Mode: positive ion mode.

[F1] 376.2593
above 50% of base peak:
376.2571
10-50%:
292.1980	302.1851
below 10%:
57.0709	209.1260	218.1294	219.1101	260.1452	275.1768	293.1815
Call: [M+H]+ of C21H33N3O3; best candidate, uncertain: CC(C)(C)C(=O)Nc1cc(NC(=O)C(C)(C)C)cc(NC(=O)C(C)(C)C)c1. A better scan would help confirm this. Estimated probability 0.65. Observed at 325 s.
Structure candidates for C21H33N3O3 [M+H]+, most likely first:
  CC(C)(C)C(=O)Nc1cc(NC(=O)C(C)(C)C)cc(NC(=O)C(C)(C)C)c1: 65%
  none of these: 35%
Peaks:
  m/z 57.0709 C4H9+
  m/z 218.1294 C12H16N3O+ (C9H18O2 lost)
  m/z 275.1768 C16H23N2O2+ (C5H11NO lost)
  m/z 302.1851 C17H24N3O2+ (C4H10O lost)
  m/z 376.2571 C21H34N3O3+ (precursor)

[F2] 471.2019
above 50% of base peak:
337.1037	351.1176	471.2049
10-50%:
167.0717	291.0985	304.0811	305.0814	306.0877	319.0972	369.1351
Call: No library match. No confident formula. Observed at 318 s.

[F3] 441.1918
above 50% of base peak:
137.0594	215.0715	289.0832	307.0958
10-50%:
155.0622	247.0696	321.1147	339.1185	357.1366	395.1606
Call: C25H29O7+; most likely C25H28O7 as [M+H]+. No structure assigned. Observed at 333 s.

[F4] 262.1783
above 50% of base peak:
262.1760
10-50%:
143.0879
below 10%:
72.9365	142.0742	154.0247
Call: Ion formula C14H25NNaO2+; adduct and structure open. This ion alone may not settle the call. Observed at 317 s.

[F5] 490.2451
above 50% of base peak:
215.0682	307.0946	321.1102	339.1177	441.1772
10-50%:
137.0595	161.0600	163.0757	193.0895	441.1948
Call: Ion formula C26H36NO8+; adduct and structure open. Observed at 333 s.

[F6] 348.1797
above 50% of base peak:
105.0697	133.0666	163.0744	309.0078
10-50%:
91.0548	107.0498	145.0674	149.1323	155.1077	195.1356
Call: Ion formula probably C19H26NO5+. Observed at 330 s.

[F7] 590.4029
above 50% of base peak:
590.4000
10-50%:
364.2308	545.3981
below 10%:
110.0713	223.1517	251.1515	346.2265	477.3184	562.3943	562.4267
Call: C30H52N7O5+; most likely C30H51N7O5 as [M+H]+. No structure assigned. A better scan would help confirm this. Estimated probability 0.72. Observed at 314 s.
Peaks:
  m/z 110.0713 C5H8N3+
  m/z 223.1517 C6H19N6O3+
  m/z 346.2265 C18H28N5O2+
  m/z 364.2308 C13H30N7O5+
  m/z 477.3184 C24H41N6O4+ (C6H11NO lost)
  m/z 590.4000 C30H52N7O5+ (precursor)

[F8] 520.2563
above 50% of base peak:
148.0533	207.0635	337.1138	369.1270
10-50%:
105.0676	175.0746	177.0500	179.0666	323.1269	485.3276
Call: Ion formula C27H38NO9+; adduct and structure open. A better scan would help confirm this. Observed at 333 s.

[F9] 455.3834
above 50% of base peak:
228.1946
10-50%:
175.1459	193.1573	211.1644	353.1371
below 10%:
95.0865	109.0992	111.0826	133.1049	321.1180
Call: Possibly a dimer of the ion at 228.1946. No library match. Tentative formulas, best first: C26H51N2O4+, score 0.12. Low-mass fragments fit 95.0865 C7H11+. Observed at 310 s.

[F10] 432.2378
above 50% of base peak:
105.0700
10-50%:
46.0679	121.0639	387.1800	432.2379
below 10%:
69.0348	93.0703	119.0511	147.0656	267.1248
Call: Ion formula probably C24H34NO6+. Estimated probability 0.85. Observed at 329 s.
Peaks:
  m/z 93.0703 C7H9+
  m/z 105.0700 C8H9+
  m/z 121.0639 C8H9O+
  m/z 147.0656 C6H11O4+
  m/z 387.1800 C22H27O6+ (C2H7N lost)
  m/z 432.2379 C24H34NO6+ (precursor)

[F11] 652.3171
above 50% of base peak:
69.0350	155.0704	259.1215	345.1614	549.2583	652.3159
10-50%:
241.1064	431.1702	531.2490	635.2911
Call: Ion formula probably C29H50NO15+. Class: Carboxylic acids and derivatives. Estimated probability 0.78. Observed at 321 s.
Peaks:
  m/z 155.0704 C8H11O3+
  m/z 241.1064 C12H17O5+
  m/z 259.1215 C15H17NO3+•
  m/z 345.1614 C27H21+
  m/z 635.2911 C29H47O15+ (NH3 lost)
  m/z 652.3159 C29H50NO15+ (precursor)

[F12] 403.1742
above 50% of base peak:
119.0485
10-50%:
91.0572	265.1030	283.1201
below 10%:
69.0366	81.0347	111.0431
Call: Ion formula probably C22H27O7+. This ion alone may not settle the call. Estimated probability 0.87. Observed at 319 s.
Peaks:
  m/z 81.0347 C5H5O+
  m/z 111.0431 C6H7O2+
  m/z 119.0485 C8H7O+

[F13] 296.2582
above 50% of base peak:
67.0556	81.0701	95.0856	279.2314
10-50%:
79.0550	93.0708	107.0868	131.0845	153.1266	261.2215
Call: Ion formula probably C18H34NO2+. Estimated probability 0.84. Observed at 331 s.
Peaks:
  m/z 79.0550 C6H7+
  m/z 81.0701 C6H9+
  m/z 93.0708 C7H9+
  m/z 95.0856 C7H11+
  m/z 107.0868 C8H11+ (C10H23NO2 lost)
  m/z 131.0845 C10H11+ (C8H23NO2 lost)
  m/z 153.1266 C10H17O+ (C8H17NO lost)
  m/z 261.2215 C18H29O+ (H2O + NH3 lost)
  m/z 279.2314 C18H31O2+ (NH3 lost)

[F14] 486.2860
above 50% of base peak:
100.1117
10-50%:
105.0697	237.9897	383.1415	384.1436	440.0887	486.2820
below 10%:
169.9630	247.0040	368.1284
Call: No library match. No confident formula. Low-mass fragments fit 105.0697 C8H9+, 100.1117 C6H14N+. Observed at 331 s.

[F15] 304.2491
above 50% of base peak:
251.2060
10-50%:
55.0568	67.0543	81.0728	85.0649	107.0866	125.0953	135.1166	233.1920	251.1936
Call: Ion formula C16H34NO4+; adduct and structure open. This ion alone may not settle the call. Much of the strong signal is not assigned to this ion. Observed at 314 s.

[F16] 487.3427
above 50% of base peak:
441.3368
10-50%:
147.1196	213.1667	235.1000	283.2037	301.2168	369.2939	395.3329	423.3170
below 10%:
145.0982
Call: Ion formula C30H47O5+; adduct and structure open. A better scan would help confirm this. Estimated probability 0.93. Observed at 334 s.
Peaks:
  m/z 283.2037 C20H27O+
  m/z 301.2168 C20H29O2+ (C10H18O3 lost)
  m/z 395.3329 C28H43O+ (C2H4O4 lost)
  m/z 441.3368 C29H45O3+ (CH2O2 lost)

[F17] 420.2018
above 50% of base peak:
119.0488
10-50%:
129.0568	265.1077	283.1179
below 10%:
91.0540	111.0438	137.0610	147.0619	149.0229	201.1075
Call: C22H30NO7+; most likely C22H26O7 as [M+NH4]+. No structure assigned. Estimated probability 0.88. Observed at 317 s.
Peaks:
  m/z 91.0540 C7H7+
  m/z 119.0488 C8H7O+
  m/z 137.0610 C8H9O2+
  m/z 149.0229 C8H5O3+
  m/z 265.1077 C14H17O5+ (C8H13NO2 lost)
  m/z 283.1179 C14H19O6+ (C8H11NO lost)

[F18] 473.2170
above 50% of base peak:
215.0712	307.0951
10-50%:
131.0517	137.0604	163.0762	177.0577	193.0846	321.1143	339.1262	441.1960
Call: Ion formula probably C26H33O8+. Much of the strong signal is not assigned to this ion. Observed at 333 s.

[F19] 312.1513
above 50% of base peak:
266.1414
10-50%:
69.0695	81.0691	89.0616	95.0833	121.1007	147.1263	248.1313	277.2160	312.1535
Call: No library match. No confident formula. Low-mass fragments fit 121.1007 C9H13+, 69.0695 C5H9+. Observed at 310 s.

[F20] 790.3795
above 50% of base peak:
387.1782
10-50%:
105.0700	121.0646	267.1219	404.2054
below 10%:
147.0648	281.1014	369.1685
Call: C44H56NO12+; most likely C22H26O6 as [2M+NH4]+. No structure assigned. This ion alone may not settle the call. Estimated probability 0.85. Observed at 325 s.
Peaks:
  m/z 105.0700 C8H9+
  m/z 121.0646 C8H9O+
  m/z 147.0648 C6H11O4+
  m/z 267.1219 C14H19O5+
  m/z 281.1014 C14H17O6+
  m/z 369.1685 C22H25O5+
  m/z 387.1782 C22H27O6+
  m/z 404.2054 C22H30NO6+

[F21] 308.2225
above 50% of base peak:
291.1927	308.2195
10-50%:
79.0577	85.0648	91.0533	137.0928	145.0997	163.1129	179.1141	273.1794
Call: Ion formula C18H30NO3+; adduct and structure open. Much of the strong signal is not assigned to this ion. Observed at 320 s.

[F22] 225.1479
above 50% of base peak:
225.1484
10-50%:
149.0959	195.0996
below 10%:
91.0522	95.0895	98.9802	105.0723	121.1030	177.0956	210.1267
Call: Ion formula C13H21O3+; adduct and structure open. A better scan would help confirm this. Observed at 314 s.

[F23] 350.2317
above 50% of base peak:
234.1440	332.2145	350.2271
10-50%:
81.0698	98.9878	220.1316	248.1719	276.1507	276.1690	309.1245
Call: Ion formula probably C18H33NNaO4+. This ion alone may not settle the call. Observed at 334 s.

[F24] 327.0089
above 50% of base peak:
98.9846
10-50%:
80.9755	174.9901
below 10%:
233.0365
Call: Ion formula probably C9H19Cl3O4P+. Observed at 333 s.

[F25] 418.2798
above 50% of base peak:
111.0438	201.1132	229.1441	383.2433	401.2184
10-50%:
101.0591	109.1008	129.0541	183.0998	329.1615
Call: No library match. No confident formula. Neutral losses: H2O + NH3 to 383.2433. Low-mass fragments fit 109.1008 C8H13+. Observed at 320 s.

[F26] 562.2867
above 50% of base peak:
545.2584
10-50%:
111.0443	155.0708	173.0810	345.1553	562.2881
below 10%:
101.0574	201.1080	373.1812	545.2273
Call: Ion formula probably C26H44NO12+. Estimated probability 0.69. Observed at 313 s.
Peaks:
  m/z 111.0443 C6H7O2+
  m/z 155.0708 C8H11O3+
  m/z 173.0810 C8H13O4+
  m/z 345.1553 C16H25O8+
  m/z 545.2584 C26H41O12+ (NH3 lost)
  m/z 562.2881 C26H44NO12+ (precursor)

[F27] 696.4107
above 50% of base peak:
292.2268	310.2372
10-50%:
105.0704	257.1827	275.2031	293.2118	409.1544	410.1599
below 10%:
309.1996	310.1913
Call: Ion formula probably C40H58NO9+. Estimated probability 0.51. Observed at 327 s.
Peaks:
  m/z 105.0704 C8H9+
  m/z 292.2268 C18H30NO2+
  m/z 293.2118 C18H29O3+
  m/z 310.2372 C18H32NO3+
  m/z 409.1544 C23H23NO6+•
  m/z 410.1599 C23H24NO6+

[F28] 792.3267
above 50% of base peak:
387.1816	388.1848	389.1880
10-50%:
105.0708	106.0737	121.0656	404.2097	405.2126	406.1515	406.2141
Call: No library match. No confident formula. Low-mass fragments fit 121.0656 C8H9O+, 105.0708 C8H9+. Observed at 327 s.

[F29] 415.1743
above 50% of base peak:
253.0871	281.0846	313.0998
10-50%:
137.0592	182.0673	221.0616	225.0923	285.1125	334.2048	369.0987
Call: Ion formula probably C23H27O7+. Observed at 324 s.

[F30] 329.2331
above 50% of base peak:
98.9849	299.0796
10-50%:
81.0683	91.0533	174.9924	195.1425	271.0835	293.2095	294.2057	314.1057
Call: Ion formula probably C18H33O5+. Much of the strong signal is not assigned to this ion. Observed at 319 s.

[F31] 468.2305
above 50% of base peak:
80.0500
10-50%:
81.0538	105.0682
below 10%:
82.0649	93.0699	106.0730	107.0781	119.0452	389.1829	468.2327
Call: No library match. No confident formula. Low-mass fragments fit 93.0699 C7H9+, 80.0500 C5H6N+. Observed at 328 s.

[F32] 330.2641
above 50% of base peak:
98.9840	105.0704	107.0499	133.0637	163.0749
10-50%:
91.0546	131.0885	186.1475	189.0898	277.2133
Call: Ion formula probably C18H36NO4+. Estimated probability 0.77. Observed at 333 s.
Peaks:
  m/z 91.0546 C7H7+
  m/z 105.0704 C8H9+
  m/z 107.0499 C7H7O+
  m/z 133.0637 C9H9O+ (C9H27NO3 lost)
  m/z 163.0749 C10H11O2+ (C8H25NO2 lost)
  m/z 186.1475 C10H20NO2+ (C8H16O2 lost)

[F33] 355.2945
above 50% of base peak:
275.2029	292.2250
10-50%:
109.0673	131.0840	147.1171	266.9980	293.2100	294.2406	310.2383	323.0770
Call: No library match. No confident formula. Neutral losses: C2H7N to 310.2383. Low-mass fragments fit 147.1171 C11H15+. Observed at 318 s.

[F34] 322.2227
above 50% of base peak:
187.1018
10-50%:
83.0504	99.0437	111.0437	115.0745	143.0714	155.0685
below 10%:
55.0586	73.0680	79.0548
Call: Ion formula probably C15H32NO6+. Observed at 323 s.

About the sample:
Source given for the study: unidentified soil organisms
MS platform: TripleTOF 5600
Method: positive mode, TripleTOF 5600
Material: soil
Data set: Nitrogen deposition soil samples
MassIVE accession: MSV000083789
